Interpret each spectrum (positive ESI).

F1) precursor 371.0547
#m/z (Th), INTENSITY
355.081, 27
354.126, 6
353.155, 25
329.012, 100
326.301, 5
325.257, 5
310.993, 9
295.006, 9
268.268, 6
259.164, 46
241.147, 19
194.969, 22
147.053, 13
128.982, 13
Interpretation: Likely metal adduct ion. A better scan would help confirm this. Elutes at 1003 s.

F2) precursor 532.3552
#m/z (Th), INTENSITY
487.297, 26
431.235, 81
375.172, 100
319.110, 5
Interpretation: Precursor loses C2H7N to 487.297. Candidate ion formulas, none certain: C31H51NO4P+ (100% of fragment height). Elutes at 992 s.

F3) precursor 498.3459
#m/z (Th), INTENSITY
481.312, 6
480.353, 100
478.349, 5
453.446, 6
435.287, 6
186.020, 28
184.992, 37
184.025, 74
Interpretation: Best ion formula, uncertain: C24H51NO7P+. The selected precursor is its M+2 isotope peak. Elutes at 1000 s.

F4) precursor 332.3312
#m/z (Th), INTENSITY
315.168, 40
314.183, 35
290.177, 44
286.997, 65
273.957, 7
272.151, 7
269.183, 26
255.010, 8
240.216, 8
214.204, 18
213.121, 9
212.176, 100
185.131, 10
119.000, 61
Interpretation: Best ion formula, uncertain: C23H42N+. A better scan would help confirm this. Some main peaks are unassigned, so the spectrum may be mixed. Elutes at 1004 s.

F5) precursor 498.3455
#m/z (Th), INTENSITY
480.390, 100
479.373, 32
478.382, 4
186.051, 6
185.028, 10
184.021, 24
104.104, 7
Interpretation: Best ion formula, uncertain: C24H51NO7P+. The selected precursor is its M+2 isotope peak. Elutes at 1055 s.

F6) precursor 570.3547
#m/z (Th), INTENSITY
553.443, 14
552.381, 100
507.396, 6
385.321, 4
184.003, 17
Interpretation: Ion formula C30H53NO7P+; adduct and structure open. A better scan would help confirm this. Some main peaks are unassigned, so the spectrum may be mixed. Elutes at 1042 s.

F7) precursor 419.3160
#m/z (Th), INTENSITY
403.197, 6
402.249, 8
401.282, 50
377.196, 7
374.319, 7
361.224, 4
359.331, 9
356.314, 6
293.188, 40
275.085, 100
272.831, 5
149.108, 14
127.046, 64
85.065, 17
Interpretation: Small ions: 149.108 C9H13N2+, 85.065 C5H9O+. Elutes at 1036 s.

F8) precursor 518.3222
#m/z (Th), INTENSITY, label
518.322, 5, precursor
459.248, 43, C21H41NaO7P+ (loss of C3H9N)
313.274, 73, C19H37O3+
146.982, 100, C2H5NaO4P+
Interpretation: Ion C24H50NNaO7P+, likely [M+Na]+ of C24H50NO7P; structure open. Likely class: Glycerophospholipids. Elutes at 998 s.

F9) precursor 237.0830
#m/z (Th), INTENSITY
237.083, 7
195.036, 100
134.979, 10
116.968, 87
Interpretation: Likely calcium adduct ion: CaC8H21O3S+. Elutes at 1047 s.

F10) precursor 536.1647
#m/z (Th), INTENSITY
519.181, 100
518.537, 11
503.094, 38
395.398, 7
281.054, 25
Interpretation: Likely siloxane background ion. A better scan would help confirm this. Elutes at 1014 s.

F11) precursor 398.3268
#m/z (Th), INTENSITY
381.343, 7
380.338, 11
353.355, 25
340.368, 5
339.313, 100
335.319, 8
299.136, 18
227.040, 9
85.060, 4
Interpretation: Best ion formula, uncertain: C23H44NO4+. Elutes at 995 s.

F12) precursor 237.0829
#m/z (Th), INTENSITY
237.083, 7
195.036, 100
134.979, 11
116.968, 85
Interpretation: Likely calcium adduct ion: CaC8H21O3S+. Elutes at 987 s.

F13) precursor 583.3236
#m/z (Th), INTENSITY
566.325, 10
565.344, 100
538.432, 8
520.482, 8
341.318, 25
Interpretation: Best ion formula, uncertain: C32H48NaO8+. Some main peaks are unassigned, so the spectrum may be mixed. Elutes at 998 s.

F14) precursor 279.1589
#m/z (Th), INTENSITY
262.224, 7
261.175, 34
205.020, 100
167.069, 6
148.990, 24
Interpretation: Ion formula C16H23O4+; adduct and structure open. A better scan would help confirm this. Some main peaks are unassigned, so the spectrum may be mixed. Elutes at 1016 s.

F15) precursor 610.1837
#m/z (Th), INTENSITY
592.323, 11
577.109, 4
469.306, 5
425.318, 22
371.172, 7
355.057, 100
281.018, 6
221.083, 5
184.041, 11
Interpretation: Likely siloxane background ion. A better scan would help confirm this. Elutes at 1023 s.

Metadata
Organism: Mus musculus
Acquired on: LTQ Orbitrap Velos Pro
Method: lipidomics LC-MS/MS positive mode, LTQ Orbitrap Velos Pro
Time: 4 days
Material: lung
Dataset: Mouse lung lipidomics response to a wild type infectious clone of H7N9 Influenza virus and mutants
